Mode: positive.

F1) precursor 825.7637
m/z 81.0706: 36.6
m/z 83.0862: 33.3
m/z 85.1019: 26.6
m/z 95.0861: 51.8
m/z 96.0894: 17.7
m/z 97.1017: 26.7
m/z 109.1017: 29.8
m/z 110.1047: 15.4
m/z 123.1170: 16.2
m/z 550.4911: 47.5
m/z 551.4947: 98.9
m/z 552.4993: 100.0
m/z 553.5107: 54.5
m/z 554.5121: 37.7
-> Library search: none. Formula: undetermined. Small ions: 123.1170 C9H15+, 109.1017 C8H13+, 97.1017 C7H13+, 95.0861 C7H11+, 85.1019 C6H13+, 83.0862 C6H11+, 81.0706 C6H9+. Eluted at 31.7 min.

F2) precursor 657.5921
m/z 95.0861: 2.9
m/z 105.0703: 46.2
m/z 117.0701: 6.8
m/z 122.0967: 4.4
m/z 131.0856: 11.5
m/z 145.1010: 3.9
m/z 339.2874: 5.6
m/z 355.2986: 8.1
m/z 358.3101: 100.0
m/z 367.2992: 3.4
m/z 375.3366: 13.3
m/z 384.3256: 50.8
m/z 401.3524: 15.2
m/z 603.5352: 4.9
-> Ion formula probably C42H77N2O3+. Eluted at 31.8 min.

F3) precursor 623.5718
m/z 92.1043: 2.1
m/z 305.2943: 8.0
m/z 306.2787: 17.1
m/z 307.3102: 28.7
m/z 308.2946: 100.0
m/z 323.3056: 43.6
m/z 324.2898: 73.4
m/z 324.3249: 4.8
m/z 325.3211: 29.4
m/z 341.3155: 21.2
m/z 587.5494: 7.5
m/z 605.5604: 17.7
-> Likely formula C38H74N2O4 ([M+H]+, ion C38H75N2O4+). Eluted at 31.8 min.

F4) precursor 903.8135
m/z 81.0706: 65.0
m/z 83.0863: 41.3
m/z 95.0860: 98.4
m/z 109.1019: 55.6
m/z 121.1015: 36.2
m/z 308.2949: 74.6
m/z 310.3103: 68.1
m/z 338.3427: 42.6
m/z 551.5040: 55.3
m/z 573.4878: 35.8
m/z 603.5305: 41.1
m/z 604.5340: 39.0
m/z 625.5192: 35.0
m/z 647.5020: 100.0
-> Ion formula probably C56H107N2O6+. This ion alone may not settle the call. Eluted at 31.8 min.
Peak assignments: m/z 81.0706 C6H9+; m/z 83.0863 C6H11+; m/z 95.0860 C7H11+; m/z 109.1019 C8H13+; m/z 121.1015 C9H13+; m/z 308.2949 C20H38NO+; m/z 338.3427 C22H44NO+; m/z 551.5040 C35H67O4+; m/z 573.4878 C32H65N2O6+; m/z 604.5340 C38H70NO4+; m/z 625.5192 C36H69N2O6+

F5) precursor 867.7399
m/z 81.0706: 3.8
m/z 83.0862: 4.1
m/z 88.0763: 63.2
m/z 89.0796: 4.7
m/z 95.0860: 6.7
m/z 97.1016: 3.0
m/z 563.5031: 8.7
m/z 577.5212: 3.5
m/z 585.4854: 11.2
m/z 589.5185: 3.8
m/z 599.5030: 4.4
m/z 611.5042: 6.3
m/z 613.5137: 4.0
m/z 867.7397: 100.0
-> Composition C54H100NaO6+; not identified further. This ion alone may not settle the call. Eluted at 31.8 min.

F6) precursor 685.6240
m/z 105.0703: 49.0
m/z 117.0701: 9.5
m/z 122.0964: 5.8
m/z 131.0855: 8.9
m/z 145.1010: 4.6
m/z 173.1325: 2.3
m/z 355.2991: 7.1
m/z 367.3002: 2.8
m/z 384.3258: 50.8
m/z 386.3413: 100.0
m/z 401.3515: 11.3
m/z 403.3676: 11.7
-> Ion formula probably C44H81N2O3+. Eluted at 31.8 min.

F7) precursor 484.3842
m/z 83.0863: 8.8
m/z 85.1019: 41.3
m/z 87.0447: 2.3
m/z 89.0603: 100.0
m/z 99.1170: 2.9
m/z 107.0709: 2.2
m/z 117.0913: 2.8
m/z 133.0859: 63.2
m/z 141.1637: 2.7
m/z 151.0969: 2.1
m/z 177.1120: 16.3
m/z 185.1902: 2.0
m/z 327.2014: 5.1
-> Tentatively CCCCCCCCCCOCCOCCOCCOCCOCCOCCOCCO or a related isomer (C24H50O8, [M+NH4]+). Class: Organooxygen compounds. Eluted at 31.8 min.
Peak assignments: m/z 83.0863 C6H11+; m/z 85.1019 C6H13+; m/z 89.0603 C4H9O2+; m/z 133.0859 C6H13O3+; m/z 177.1120 C8H17O4+
Structure candidates for C24H50O8 [M+NH4]+, most likely first: 0.53 CCCCCCCCCCOCCOCCOCCOCCOCCOCCOCCO; 0.47 none of these

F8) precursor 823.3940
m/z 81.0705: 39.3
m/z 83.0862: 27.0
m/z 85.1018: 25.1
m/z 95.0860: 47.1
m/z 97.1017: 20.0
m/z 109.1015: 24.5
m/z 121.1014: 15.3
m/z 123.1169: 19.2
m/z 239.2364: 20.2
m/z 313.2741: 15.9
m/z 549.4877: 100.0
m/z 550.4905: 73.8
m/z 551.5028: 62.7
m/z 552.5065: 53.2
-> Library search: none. Formula: undetermined. Small ions: 123.1169 C9H15+, 121.1014 C9H13+, 109.1015 C8H13+, 97.1017 C7H13+, 95.0860 C7H11+, 85.1018 C6H13+, 83.0862 C6H11+, 81.0705 C6H9+. Eluted at 31.8 min.

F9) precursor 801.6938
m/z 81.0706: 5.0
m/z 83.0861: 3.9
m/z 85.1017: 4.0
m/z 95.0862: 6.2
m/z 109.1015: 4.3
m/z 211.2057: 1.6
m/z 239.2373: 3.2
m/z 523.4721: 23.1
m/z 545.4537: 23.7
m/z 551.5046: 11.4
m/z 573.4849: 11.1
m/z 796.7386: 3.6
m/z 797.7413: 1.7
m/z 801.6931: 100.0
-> Composition C49H94NaO6+; not identified further. Class: Glycerolipids. Eluted at 31.9 min.
Peak assignments: m/z 81.0706 C6H9+; m/z 83.0861 C6H11+; m/z 85.1017 C6H13+; m/z 95.0862 C7H11+; m/z 109.1015 C8H13+; m/z 211.2057 C14H27O+; m/z 239.2373 C16H31O+; m/z 523.4721 C31H64NaO4+; m/z 801.6931 precursor

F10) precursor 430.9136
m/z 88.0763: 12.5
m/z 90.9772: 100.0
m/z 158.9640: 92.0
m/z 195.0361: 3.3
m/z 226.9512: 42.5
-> Probably not a sample metabolite as such: salt cluster ion, C6H6O12Na7+. Eluted at 31.9 min.

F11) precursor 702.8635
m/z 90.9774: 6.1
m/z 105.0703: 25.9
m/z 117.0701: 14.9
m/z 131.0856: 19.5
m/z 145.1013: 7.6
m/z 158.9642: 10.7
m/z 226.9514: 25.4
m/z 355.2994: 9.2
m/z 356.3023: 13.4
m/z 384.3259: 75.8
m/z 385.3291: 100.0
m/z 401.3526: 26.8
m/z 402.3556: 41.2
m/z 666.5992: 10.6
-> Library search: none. Formula: undetermined. Small ions: 145.1013 C11H13+, 131.0856 C10H11+, 117.0701 C9H9+, 105.0703 C8H9+. Eluted at 32.0 min.

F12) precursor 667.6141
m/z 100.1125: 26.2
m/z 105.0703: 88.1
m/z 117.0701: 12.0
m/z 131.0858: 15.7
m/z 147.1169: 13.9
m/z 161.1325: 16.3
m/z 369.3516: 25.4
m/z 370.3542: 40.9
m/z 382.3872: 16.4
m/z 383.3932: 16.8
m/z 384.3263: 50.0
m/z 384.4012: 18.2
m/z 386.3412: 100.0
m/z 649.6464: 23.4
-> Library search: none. Formula: undetermined. Small ions: 147.1169 C11H15+, 131.0858 C10H11+, 117.0701 C9H9+, 105.0703 C8H9+, 100.1125 C6H14N+. Eluted at 32.0 min.

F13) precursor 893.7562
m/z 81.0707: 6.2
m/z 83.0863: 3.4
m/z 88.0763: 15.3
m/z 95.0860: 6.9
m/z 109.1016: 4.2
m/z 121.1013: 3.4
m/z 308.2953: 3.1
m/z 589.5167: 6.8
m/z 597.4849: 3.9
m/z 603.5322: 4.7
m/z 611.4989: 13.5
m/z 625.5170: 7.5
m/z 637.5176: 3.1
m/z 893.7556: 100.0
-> Composition C56H102NaO6+; not identified further. A better scan would help confirm this. Eluted at 32.0 min.

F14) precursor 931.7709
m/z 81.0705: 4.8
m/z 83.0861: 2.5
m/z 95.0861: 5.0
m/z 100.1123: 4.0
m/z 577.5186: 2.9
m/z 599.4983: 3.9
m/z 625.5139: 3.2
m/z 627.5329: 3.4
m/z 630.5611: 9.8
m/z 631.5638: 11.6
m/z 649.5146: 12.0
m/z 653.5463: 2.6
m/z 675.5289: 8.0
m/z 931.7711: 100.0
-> Composition C59H104NaO6+; not identified further. This ion alone may not settle the call. Eluted at 32.0 min.

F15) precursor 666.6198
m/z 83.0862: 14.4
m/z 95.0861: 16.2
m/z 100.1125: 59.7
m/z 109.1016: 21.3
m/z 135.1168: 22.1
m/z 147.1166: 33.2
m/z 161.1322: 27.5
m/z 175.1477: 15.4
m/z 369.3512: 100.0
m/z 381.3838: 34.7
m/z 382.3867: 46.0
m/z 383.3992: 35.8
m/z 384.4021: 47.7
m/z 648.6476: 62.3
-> Ion formula probably C45H80NO2+. Eluted at 32.1 min.

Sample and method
Organism or sample type: Homo sapiens
Instrument: Exactive (Thermo Scientific)
Sample metadata: strain: HepG2; extract: chloroform/methanol; treatment: palmitate; material: hepatoma cells
Title: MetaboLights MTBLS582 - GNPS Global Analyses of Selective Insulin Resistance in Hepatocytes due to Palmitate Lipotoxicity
